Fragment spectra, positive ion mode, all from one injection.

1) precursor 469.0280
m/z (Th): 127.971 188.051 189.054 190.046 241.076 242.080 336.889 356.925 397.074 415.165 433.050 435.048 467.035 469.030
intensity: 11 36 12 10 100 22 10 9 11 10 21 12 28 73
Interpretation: Best ion formula, uncertain: C19H21Cl3N2NaO2S+. RT = 5.3 min

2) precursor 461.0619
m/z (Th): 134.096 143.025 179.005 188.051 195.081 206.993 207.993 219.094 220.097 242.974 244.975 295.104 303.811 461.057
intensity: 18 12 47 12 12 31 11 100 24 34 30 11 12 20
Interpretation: [M+H]+ of C20H23Cl3N2O2S; best candidate, uncertain: Barbamide, COC(=CC(=O)N(C)C(Cc1ccccc1)c1nccs1)CC(C)C(Cl)(Cl)Cl. Estimated probability 0.59. RT = 7.3 min.
Possible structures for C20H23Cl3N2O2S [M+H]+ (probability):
- Barbamide, COC(=CC(=O)N(C)C(Cc1ccccc1)c1nccs1)CC(C)C(Cl)(Cl)Cl: 59%
- something else: 41%
Peaks:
- 134.096 = C9H12N+
- 206.993 = C9H4ClN2O2+
- 461.057 = C20H24Cl3N2O2S+ precursor

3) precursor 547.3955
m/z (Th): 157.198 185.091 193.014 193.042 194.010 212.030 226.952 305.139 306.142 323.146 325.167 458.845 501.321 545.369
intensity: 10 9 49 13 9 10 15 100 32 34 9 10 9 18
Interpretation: [M+H]+ of C33H54O6; a weak lead is Tris(2-ethylhexyl)trimellitate, CCCCC(CC)COC(=O)c1ccc(C(=O)OCC(CC)CCCC)c(C(=O)OCC(CC)CCCC)c1 or something close to it. Likely class: Benzene and substituted derivatives. Estimated probability 0.58. RT = 10.2 min.
Possible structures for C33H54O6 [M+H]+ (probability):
- Tris(2-ethylhexyl)trimellitate, CCCCC(CC)COC(=O)c1ccc(C(=O)OCC(CC)CCCC)c(C(=O)OCC(CC)CCCC)c1: 30%
- trioctyl benzene-1,2,4-tricarboxylate, CCCCCCCCOC(=O)c1ccc(C(=O)OCCCCCCCC)c(C(=O)OCCCCCCCC)c1: 16%
- CCCCCC(C)COC(=O)c1ccc(C(=O)OCCC(C)CCCC)c(C(=O)OCCCCC(C)CC)c1: 4%
- something else: 50%
Peaks:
- 193.014 = C9H5O5+
- 305.139 = C17H21O5+
- 323.146 = C17H23O6+
- 325.167 = C17H25O6+

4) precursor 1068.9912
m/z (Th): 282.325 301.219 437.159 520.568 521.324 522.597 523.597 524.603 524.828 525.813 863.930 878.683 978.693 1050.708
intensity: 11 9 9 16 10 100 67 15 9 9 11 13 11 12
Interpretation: Best ion formula, uncertain: C69H130NO6+. Much of the strong signal is not assigned to this ion. RT = 10.2 min

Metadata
Source: Cyanobacteria
Instrument: maXis
Preparation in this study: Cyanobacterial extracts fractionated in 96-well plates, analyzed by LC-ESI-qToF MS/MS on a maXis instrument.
Sample metadata: method: LC-ESI-qToF MS/MS, maXis
Title: Cyanobacteria
Repository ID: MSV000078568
